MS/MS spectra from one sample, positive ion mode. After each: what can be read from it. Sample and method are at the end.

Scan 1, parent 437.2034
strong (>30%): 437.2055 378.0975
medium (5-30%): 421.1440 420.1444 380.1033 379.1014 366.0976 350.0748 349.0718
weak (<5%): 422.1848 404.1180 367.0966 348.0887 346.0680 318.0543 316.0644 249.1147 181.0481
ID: Ion formula C23H30N2NaO5+; adduct and structure open. This ion alone may not settle the call. Some main peaks are unassigned, so the spectrum may be mixed. Observed at 3.7 min.

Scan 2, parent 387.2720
strong (>30%): 205.1308 [C10H18N2NaO+ loss of C10H18N2O]
medium (5-30%): 385.2254 308.0999 257.1237 245.1640 [C15H21N2O+ loss of C5H15N2NaO] 223.1431 215.0716 211.1526 [C8H20N4NaO+ loss of C12H16O] 209.1239 206.1322 202.1032 187.0748 [C12H11O2+] 178.1193 177.1185 157.1001 146.0973 [C10H12N+] 122.0629 120.0806 [C8H10N+]
ID: Ion formula C20H36N4NaO2+; adduct and structure open. This scan alone may not settle the call. (p = 0.92). Observed at 3.5 min.

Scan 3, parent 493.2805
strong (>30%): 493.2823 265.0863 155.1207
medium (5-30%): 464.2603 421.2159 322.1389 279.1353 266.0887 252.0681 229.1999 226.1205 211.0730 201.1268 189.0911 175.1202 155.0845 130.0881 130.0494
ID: Ion formula C28H37N4O4+; adduct and structure open. This scan alone may not settle the call. Observed at 3.0 min.

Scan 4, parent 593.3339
strong (>30%): 593.3328 [C33H45N4O6+ precursor] 344.1724 [C19H24N2O4+•] 343.1646 [C19H23N2O4+]
medium (5-30%): 470.2593 469.2526 468.2493 [C26H34N3O5+ loss of C7H11NO] 345.1742
weak (<5%): 346.1802 285.1568 271.1415
ID: Ion C33H45N4O6+, likely [M+H]+ of C33H44N4O6; structure open. Class: Tetrapyrroles and derivatives. (p = 0.74). Observed at 4.1 min.
Chance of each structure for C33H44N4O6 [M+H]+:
CCC1=C(C)C(Cc2[nH]c(C=C3N=C(CC4NC(=O)C(C)C4CC)C(C)=C3CCC(=O)O)c(CCC(=O)O)c2C)NC1=O (in silico), p=0.16
other, p=0.84

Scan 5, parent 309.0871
strong (>30%): 263.0812 [C16H11N2O2+ loss of CH2O2]
medium (5-30%): 281.0900 264.0843 235.0854 234.0778 217.0760 [C15H9N2+ loss of C2H4O4] 207.0896 206.0842 [C14H10N2+•] 205.0749 180.0806 [C13H10N+ loss of C4H3NO4]
weak (<5%): 309.0894 [C17H13N2O4+ precursor] 265.0893 208.0735 181.0792
ID: [M+H]+ of C17H12N2O4, probably Flazin, O=C(O)c1cc2c([nH]c3ccccc32)c(-c2ccc(CO)o2)n1. Class: Harmala alkaloids. (p = 0.81). Observed at 4.1 min.
Chance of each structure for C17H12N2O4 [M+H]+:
Flazin, O=C(O)c1cc2c([nH]c3ccccc32)c(-c2ccc(CO)o2)n1, p=0.81
other, p=0.19

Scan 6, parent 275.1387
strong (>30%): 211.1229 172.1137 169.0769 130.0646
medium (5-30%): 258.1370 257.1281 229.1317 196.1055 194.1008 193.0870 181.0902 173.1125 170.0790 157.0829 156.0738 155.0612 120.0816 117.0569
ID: Ion C15H19N2O3+, likely [M+H]+ of C15H18N2O3; structure open. Observed at 2.9 min.

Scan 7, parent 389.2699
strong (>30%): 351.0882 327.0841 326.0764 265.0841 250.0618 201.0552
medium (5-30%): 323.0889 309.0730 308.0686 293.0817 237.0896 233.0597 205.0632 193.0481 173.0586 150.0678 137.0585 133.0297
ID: Ion formula probably C24H37O4+. This scan alone may not settle the call. Some main peaks are unassigned, so the spectrum may be mixed. Observed at 4.1 min.

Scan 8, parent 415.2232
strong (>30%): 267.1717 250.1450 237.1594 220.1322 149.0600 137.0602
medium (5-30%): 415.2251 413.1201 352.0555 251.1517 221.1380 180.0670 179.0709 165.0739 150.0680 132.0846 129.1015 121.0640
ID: Ion C23H31N2O5+, likely [M+H]+ of C23H30N2O5; structure open. Observed at 3.8 min.

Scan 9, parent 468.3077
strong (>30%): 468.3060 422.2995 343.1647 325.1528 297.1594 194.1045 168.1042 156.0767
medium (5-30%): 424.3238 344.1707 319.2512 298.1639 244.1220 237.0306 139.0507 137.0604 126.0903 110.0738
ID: Ion formula probably C24H42N3O6+. This scan alone may not settle the call. Observed at 4.0 min.

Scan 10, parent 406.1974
strong (>30%): 146.0964 [C10H12N+]
medium (5-30%): 307.1274 245.1661 174.1320 147.1013 136.0744 129.0999 120.0834 98.1004
weak (<5%): 333.1454 [C17H21N2O5+ loss of C3H7NO] 282.1325 242.1181 [C15H16NO2+ loss of C5H12N2O4] 180.1024 177.1016 170.0636 164.1141 160.0591 131.0690
ID: Ion formula probably C20H28N3O6+. (p = 0.62). Observed at 3.1 min.

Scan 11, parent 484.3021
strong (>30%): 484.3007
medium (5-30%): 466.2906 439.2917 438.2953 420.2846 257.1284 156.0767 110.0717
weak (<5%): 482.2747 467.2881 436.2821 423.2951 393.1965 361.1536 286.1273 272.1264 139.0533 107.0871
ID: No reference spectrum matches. Candidate ion formulas, none certain: C24H42N3O7+ 0.26. By mass alone: 156.0767 C6H10N3O2+. Observed at 3.8 min.

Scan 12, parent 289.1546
strong (>30%): 271.1432 [C16H19N2O2+ loss of H2O] 243.1501 [C15H19N2O+ loss of CH2O2] 186.1265 169.0770 [C11H9N2+ loss of C5H12O3] 130.0659 [C9H8N+ loss of C7H13NO3]
medium (5-30%): 272.1451 225.1395 [C15H17N2+ loss of CH2O2 + H2O] 198.1004 196.1164 195.0915 [C13H11N2+ loss of C3H10O3] 187.1292 182.1008 170.0807 158.0822 [C7H12NO3+ loss of C9H9N] 157.0751 [C10H9N2+ loss of C6H12O3] 144.0815 [C10H10N+ loss of C6H11NO3] 133.0849 98.0976
ID: Ion C16H21N2O3+, likely [M+H]+ of C16H20N2O3; structure open. This scan alone may not settle the call. (p = 0.85). Observed at 3.3 min.
Chance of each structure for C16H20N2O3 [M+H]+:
2-[(2-indol-1-ylacetyl)amino]-4-methylpentanoic acid, CC(C)CC(NC(=O)Cn1ccc2ccccc21)C(=O)O, p=0.13
Indole-3-acetyl-L-leucine, CC(C)CC(NC(=O)Cc1c[nH]c2ccccc12)C(=O)O, p=0.04
2-(3-indol-1-ylpropanoylamino)-3-methylbutanoic acid, CC(C)C(NC(=O)CCn1ccc2ccccc21)C(=O)O, p=0.03
N-(2-methylbutanoyl)-tryptophan, CCC(C)C(=O)NC(Cc1c[nH]c2ccccc12)C(=O)O, p=0.03
other, p=0.77

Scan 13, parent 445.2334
strong (>30%): 267.1702 [C14H23N2O3+ loss of C10H10O3] 250.1438 [C14H20NO3+ loss of C10H13NO3] 137.0600 [C8H9O2+]
medium (5-30%): 268.1720 251.1470 179.0706 [C10H11O3+]
weak (<5%): 445.2296 [C24H33N2O6+ precursor] 252.1508 138.0640
ID: [M+H]+ of C24H32N2O6; best candidate, uncertain: JBIR-94, COc1cc(CCC(=O)NCCCCNC(=O)CCc2ccc(O)c(OC)c2)ccc1O. Class: Phenols. (p = 0.67). Observed at 3.7 min.
Chance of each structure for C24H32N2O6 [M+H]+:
JBIR-94, COc1cc(CCC(=O)NCCCCNC(=O)CCc2ccc(O)c(OC)c2)ccc1O, p=0.67
other, p=0.33

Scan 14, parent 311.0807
strong (>30%): 156.0763 [C6H10N3O2+ (piece *Nc1cc(OC)nc(OC)n1)] 108.0447 [C6H6NO+]
medium (5-30%): 311.0795 [C12H15N4O4S+ precursor] 245.1015 230.0802 218.0225 [C6H8N3O4S+ (piece *S(=O)(=O)Nc1cc(OC)nc(OC)n1)] 173.0574 [C9H7N3O+•] 157.0800 156.0119 [C6H6NO2S+ (piece *S(=O)(=O)c1ccc(N)cc1)] 155.0704 [C8H11O3+ loss of C4H4N4OS] 154.0627 [C8H10O3+•] 141.0538 [C7H9O3+ loss of C5H6N4OS] 92.0498 [C6H6N+ (piece *c1ccc(N)cc1)]
weak (<5%): 259.0729 231.0789 174.0607 110.0621 99.0557
ID: [M+H]+ of C12H14N4O4S, probably Sulfadimethoxine, COc1cc(NS(=O)(=O)c2ccc(N)cc2)nc(OC)n1. Class: Benzene and substituted derivatives. (p = 0.78). Observed at 3.8 min.
Chance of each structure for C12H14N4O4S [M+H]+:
Sulfadimethoxine, COc1cc(NS(=O)(=O)c2ccc(N)cc2)nc(OC)n1, p=0.78
sulphamoprine, COc1cc(OC)nc(NS(=O)(=O)c2ccc(N)cc2)n1, p=0.09
Sulfadoxine, COc1ncnc(NS(=O)(=O)c2ccc(N)cc2)c1OC, p=0.05
other, p=0.08

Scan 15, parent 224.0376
strong (>30%): 224.0359 [C10H10NO3S+ precursor] 165.0241 [C8H7NOS+•] 164.0169 [C8H6NOS+ loss of C2H4O2]
medium (5-30%): 214.0509 201.0502 179.0830 178.0403 167.0825 167.0213 153.0418 150.0031 147.0125 146.0572 134.0817 120.0837 105.0717 95.9960 91.0567
ID: Ion C10H10NO3S+, likely [M+H]+ of C10H9NO3S; structure open. (p = 0.80). Observed at 3.2 min.

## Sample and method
Sample origin: Mus musculus
Instrument: impact
Method: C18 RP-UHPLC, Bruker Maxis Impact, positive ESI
Material: caecum tissue
Health: healthy
Extract: methanol-water (1:1)
Data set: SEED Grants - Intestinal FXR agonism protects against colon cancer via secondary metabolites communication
